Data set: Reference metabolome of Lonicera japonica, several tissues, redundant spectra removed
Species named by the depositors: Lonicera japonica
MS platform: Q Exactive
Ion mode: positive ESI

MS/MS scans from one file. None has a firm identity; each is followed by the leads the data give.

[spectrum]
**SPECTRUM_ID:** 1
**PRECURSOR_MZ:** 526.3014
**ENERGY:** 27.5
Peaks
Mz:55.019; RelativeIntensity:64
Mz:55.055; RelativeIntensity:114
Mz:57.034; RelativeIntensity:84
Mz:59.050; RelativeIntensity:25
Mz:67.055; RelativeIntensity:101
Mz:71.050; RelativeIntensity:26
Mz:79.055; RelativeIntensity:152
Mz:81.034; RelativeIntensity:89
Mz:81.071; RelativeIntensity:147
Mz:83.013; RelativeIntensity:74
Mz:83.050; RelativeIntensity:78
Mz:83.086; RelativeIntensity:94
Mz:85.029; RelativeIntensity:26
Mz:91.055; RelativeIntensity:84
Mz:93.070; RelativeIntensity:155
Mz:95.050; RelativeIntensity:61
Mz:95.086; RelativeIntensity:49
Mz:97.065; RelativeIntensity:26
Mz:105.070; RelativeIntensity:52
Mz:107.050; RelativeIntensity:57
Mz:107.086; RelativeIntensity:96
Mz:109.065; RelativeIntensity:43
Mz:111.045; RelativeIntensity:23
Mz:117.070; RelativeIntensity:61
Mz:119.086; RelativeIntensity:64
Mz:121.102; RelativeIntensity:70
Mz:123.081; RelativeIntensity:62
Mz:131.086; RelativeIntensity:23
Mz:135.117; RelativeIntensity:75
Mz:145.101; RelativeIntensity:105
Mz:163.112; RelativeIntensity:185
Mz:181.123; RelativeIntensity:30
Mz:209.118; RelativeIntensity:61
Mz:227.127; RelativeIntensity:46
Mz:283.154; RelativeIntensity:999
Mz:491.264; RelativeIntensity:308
Ion C27H44NO9+, likely [M+NH4]+ of C27H40O9; structure open. (p = 0.89).
Peaks: m/z 55.019 C3H3O+; m/z 55.055 C4H7+; m/z 57.034 C3H5O+; m/z 67.055 C5H7+; m/z 79.055 C6H7+; m/z 81.034 C5H5O+; m/z 81.071 C6H9+; m/z 83.013 C4H3O2+; m/z 83.050 C5H7O+; m/z 83.086 C6H11+; m/z 91.055 C7H7+; m/z 93.070 C7H9+; m/z 95.050 C6H7O+; m/z 95.086 C7H11+; m/z 105.070 C8H9+; m/z 107.050 C7H7O+; m/z 107.086 C8H11+; m/z 109.065 C7H9O+; m/z 117.070 C9H9+; m/z 119.086 C9H11+; m/z 121.102 C9H13+; m/z 123.081 C8H11O+; m/z 135.117 C10H15+; m/z 145.101 C11H13+; m/z 163.112 C11H15O+; m/z 209.118 C12H17O3+; m/z 283.154 C15H23O5+; m/z 491.264 C27H39O8+ (loss of H2O + NH3)

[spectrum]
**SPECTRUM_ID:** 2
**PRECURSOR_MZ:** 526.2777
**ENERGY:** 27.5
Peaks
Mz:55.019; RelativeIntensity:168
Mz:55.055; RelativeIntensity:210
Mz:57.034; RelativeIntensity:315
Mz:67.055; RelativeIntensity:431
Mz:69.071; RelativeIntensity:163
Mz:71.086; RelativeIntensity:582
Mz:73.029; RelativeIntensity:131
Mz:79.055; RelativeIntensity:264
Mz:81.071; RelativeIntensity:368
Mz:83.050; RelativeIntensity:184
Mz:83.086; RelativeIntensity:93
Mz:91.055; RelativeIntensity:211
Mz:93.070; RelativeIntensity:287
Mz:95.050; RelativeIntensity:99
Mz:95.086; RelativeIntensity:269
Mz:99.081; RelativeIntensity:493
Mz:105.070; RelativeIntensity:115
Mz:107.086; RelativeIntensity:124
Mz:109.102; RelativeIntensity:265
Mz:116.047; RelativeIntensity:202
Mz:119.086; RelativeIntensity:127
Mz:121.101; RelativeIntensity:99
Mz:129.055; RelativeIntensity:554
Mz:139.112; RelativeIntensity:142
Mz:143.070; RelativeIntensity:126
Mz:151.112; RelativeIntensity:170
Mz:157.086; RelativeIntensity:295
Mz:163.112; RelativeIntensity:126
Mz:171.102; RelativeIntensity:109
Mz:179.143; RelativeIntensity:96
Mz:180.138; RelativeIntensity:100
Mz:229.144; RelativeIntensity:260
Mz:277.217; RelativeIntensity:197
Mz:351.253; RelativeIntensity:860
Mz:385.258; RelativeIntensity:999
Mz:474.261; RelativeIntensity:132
Fragments with one fitting formula: 171.102 C9H15O3+, 163.112 C11H15O+, 157.086 C8H13O3+, 151.112 C10H15O+, 143.070 C7H11O3+, 139.112 C9H15O+, 129.055 C6H9O3+, 121.101 C9H13+, 119.086 C9H11+, 109.102 C8H13+, 107.086 C8H11+, 105.070 C8H9+, 99.081 C6H11O+, 95.086 C7H11+, 95.050 C6H7O+, 93.070 C7H9+, 91.055 C7H7+, 83.086 C6H11+, 79.055 C6H7+, 73.029 C3H5O2+. Often a marker: 91.055 (benzyl or tropylium); isomers are possible.

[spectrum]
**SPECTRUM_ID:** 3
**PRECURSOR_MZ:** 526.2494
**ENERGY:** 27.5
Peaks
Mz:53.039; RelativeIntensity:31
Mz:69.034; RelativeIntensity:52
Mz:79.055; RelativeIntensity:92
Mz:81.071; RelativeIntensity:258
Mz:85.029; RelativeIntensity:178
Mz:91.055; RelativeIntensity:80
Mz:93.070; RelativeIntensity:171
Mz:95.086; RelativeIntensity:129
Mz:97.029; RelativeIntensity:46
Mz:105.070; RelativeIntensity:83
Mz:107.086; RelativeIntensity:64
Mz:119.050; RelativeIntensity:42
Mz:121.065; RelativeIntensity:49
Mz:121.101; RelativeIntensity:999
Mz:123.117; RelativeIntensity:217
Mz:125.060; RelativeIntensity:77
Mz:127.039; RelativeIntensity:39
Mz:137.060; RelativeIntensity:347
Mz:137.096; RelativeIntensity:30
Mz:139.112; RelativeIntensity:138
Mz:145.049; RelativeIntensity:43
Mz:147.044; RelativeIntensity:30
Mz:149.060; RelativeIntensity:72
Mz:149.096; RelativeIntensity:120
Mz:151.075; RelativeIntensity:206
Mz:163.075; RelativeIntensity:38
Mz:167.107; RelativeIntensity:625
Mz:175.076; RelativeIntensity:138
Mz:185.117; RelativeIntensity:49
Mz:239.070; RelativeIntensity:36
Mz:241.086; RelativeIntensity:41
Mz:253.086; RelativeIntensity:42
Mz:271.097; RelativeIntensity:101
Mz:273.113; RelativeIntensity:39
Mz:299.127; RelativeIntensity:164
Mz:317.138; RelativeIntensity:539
Fragments with one fitting formula: 149.096 C10H13O+, 139.112 C9H15O+, 125.060 C7H9O2+, 123.117 C9H15+, 121.101 C9H13+, 107.086 C8H11+, 105.070 C8H9+, 95.086 C7H11+, 93.070 C7H9+, 91.055 C7H7+, 85.029 C4H5O2+, 81.071 C6H9+.

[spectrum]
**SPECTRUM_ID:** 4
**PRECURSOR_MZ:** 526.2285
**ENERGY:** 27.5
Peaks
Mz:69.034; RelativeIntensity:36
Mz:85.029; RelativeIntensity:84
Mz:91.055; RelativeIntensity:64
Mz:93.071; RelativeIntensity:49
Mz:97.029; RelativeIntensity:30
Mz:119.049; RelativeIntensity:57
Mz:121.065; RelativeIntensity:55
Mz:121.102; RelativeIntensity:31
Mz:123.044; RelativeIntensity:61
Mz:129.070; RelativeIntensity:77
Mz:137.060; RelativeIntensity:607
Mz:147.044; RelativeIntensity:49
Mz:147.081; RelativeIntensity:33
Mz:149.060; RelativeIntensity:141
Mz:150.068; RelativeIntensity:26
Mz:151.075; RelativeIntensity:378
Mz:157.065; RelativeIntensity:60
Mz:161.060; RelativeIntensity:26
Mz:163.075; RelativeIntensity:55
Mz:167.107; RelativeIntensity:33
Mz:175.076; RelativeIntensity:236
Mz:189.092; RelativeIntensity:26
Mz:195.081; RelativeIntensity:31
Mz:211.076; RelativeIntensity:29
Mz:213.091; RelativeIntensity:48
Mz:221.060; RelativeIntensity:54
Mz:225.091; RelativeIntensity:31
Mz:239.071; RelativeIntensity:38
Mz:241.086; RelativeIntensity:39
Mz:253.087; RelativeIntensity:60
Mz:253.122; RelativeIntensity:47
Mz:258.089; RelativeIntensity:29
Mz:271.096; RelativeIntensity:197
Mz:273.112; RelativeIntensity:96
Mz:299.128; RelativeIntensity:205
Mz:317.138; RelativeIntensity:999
Tentatively 4,7'-Epoxy-3'-methoxy-4',5,9,9'-lignanetetrol 9'-glucoside, COc1cc(C2Oc3c(O)cc(CCCO)cc3C2COC2OC(CO)C(O)C(O)C2O)ccc1O or a related isomer (C25H32O11, [M+NH4]+). Class: 2-arylbenzofuran flavonoids. (p = 0.52).
Peaks: m/z 85.029 C4H5O2+; m/z 91.055 C7H7+; m/z 93.071 C7H9+; m/z 119.049 C8H7O+; m/z 121.065 C8H9O+; m/z 123.044 C7H7O2+; m/z 129.070 C10H9+; m/z 137.060 C8H9O2+; m/z 147.044 C9H7O2+; m/z 149.060 C9H9O2+; m/z 151.075 C9H11O2+; m/z 157.065 C11H9O+; m/z 163.075 C10H11O2+; m/z 175.076 C11H11O2+; m/z 213.091 C14H13O2+; m/z 221.060 C15H9O2+; m/z 253.087 C16H13O3+; m/z 253.122 C17H17O2+; m/z 271.096 C16H15O4+; m/z 299.128 C18H19O4+; m/z 317.138 C18H21O5+

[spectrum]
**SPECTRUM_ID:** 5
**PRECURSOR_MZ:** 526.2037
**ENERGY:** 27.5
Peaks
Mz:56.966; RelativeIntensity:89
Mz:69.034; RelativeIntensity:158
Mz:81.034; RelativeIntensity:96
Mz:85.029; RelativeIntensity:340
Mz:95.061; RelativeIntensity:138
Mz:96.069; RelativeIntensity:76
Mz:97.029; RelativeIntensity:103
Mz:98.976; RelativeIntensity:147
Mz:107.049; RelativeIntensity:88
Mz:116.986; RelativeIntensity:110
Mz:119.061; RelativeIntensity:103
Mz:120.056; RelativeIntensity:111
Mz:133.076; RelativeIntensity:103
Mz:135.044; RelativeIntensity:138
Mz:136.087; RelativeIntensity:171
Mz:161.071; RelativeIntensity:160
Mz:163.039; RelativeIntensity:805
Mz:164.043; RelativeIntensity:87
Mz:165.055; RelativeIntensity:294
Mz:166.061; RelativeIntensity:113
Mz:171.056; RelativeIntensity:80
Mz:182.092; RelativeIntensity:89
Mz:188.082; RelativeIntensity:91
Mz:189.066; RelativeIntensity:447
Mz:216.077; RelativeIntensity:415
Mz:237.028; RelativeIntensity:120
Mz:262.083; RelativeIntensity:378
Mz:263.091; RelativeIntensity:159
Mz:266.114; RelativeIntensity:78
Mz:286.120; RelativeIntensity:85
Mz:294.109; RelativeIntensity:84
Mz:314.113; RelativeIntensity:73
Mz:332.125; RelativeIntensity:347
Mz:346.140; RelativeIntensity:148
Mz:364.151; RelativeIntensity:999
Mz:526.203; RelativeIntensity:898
Fragments with one fitting formula: 136.087 C7H10N3+, 133.076 C8H9N2+, 120.056 C6H6N3+, 119.061 C7H7N2+, 107.049 C7H7O+, 97.029 C5H5O2+, 95.061 C5H7N2+, 81.034 C5H5O+.

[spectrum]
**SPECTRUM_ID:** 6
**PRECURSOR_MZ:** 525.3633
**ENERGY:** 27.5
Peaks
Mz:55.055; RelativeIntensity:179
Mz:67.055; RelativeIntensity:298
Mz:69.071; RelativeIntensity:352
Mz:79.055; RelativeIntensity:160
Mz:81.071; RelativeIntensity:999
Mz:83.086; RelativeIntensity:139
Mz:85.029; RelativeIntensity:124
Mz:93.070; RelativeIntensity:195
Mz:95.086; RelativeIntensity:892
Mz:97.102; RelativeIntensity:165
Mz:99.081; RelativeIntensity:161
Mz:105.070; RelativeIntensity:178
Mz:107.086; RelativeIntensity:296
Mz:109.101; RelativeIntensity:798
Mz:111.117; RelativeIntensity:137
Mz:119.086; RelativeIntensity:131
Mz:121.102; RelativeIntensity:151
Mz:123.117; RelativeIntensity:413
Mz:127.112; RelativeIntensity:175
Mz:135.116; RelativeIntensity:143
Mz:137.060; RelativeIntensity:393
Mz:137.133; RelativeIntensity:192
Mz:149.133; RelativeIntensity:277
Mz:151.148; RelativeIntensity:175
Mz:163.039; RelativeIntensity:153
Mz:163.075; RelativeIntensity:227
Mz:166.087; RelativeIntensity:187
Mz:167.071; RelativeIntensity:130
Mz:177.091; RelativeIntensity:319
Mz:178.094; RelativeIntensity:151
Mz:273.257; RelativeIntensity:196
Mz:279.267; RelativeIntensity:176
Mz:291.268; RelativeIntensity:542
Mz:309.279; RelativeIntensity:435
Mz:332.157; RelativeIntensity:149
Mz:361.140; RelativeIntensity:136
Fragments with one fitting formula: 167.071 C9H11O3+, 166.087 C9H12NO2+, 151.148 C11H19+, 149.133 C11H17+, 137.133 C10H17+, 127.112 C8H15O+, 123.117 C9H15+, 121.102 C9H13+, 119.086 C9H11+, 111.117 C8H15+, 109.101 C8H13+, 107.086 C8H11+, 105.070 C8H9+, 99.081 C6H11O+, 97.102 C7H13+, 95.086 C7H11+, 93.070 C7H9+, 81.071 C6H9+, 79.055 C6H7+.

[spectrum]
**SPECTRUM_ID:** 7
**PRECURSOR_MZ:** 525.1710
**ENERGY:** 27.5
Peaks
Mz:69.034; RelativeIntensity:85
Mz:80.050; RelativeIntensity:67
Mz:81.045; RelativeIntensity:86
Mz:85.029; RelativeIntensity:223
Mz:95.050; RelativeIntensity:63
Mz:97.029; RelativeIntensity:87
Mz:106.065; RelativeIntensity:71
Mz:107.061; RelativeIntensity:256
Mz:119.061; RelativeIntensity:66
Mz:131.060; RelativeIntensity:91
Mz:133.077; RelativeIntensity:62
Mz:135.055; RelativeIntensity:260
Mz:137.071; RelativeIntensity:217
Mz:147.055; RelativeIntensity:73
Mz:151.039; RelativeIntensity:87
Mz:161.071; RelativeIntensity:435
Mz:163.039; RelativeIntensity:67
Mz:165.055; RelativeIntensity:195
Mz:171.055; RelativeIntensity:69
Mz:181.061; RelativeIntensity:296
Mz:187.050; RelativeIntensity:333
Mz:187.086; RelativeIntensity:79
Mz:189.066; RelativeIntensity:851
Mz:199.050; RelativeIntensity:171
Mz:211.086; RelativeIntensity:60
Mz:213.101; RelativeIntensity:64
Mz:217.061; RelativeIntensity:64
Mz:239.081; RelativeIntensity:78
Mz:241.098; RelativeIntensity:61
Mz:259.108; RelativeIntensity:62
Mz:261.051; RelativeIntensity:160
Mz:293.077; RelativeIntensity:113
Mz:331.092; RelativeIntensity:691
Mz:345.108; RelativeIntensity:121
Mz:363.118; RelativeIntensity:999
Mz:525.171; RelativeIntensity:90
Precursor loses C6H10O5 to 363.118, C6H12O6 to 345.108. Formula candidates: C23H29N2O12+ 0.71. If C23H29N2O12+: fragment formulas: 363.118 C17H19N2O7+, 345.108 C17H17N2O6+, 331.092 C16H15N2O6+, 293.077 C13H13N2O6+, 261.051 C12H9N2O5+, 259.108 C14H15N2O3+, 241.098 C14H13N2O2+, 217.061 C11H9N2O3+, 199.050 C11H7N2O2+, 189.066 C10H9N2O2+, 187.086 C11H11N2O+, 187.050 C10H7N2O2+, 181.061 C8H9N2O3+, 171.055 C10H7N2O+, 165.055 C9H9O3+, 163.039 C9H7O3+, 161.071 C9H9N2O+, 151.039 C8H7O3+, 147.055 C8H7N2O+, 137.071 C7H9N2O+, 135.055 C7H7N2O+, 133.077 C8H9N2+, 131.060 C8H7N2+, 119.061 C7H7N2+, 107.061 C6H7N2+, 106.065 C7H8N+, 97.029 C5H5O2+, 95.050 C6H7O+, 85.029 C4H5O2+, 81.045 C4H5N2+, 80.050 C5H6N+, 69.034 C4H5O+.

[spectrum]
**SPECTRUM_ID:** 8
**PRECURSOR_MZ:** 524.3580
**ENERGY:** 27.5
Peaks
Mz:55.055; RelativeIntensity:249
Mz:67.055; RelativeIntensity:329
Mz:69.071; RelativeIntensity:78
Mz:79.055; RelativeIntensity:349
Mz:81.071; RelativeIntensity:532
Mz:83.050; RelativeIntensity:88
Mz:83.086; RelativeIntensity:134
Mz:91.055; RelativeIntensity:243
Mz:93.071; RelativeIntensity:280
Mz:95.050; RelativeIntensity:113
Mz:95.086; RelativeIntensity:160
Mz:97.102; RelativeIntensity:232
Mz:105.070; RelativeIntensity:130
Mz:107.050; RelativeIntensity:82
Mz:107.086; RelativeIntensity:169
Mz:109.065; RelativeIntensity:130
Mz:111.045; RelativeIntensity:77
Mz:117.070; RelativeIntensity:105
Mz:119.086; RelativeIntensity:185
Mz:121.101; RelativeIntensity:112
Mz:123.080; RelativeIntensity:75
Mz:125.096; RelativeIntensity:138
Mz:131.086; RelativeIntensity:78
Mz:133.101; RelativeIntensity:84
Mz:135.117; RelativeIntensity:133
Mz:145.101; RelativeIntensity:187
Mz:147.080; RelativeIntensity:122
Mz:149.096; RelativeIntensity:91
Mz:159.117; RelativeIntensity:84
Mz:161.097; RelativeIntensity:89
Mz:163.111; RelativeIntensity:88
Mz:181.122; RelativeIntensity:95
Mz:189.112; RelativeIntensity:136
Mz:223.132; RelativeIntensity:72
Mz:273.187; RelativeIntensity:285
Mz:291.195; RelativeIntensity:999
Ion C29H50NO7+, likely [M+NH4]+ of C29H46O7; structure open. (p = 0.83).
Peaks: m/z 55.055 C4H7+; m/z 67.055 C5H7+; m/z 69.071 C5H9+; m/z 79.055 C6H7+; m/z 81.071 C6H9+; m/z 83.050 C5H7O+; m/z 83.086 C6H11+; m/z 91.055 C7H7+; m/z 93.071 C7H9+; m/z 95.050 C6H7O+; m/z 95.086 C7H11+; m/z 97.102 C7H13+; m/z 105.070 C8H9+; m/z 107.050 C7H7O+; m/z 107.086 C8H11+; m/z 109.065 C7H9O+; m/z 111.045 C6H7O2+; m/z 117.070 C9H9+; m/z 119.086 C9H11+; m/z 121.101 C9H13+; m/z 123.080 C8H11O+; m/z 125.096 C8H13O+; m/z 131.086 C10H11+; m/z 133.101 C10H13+; m/z 135.117 C10H15+; m/z 145.101 C11H13+; m/z 147.080 C10H11O+; m/z 149.096 C10H13O+; m/z 159.117 C12H15+; m/z 161.097 C11H13O+; m/z 181.122 C11H17O2+; m/z 189.112 C9H17O4+; m/z 291.195 C18H27O3+
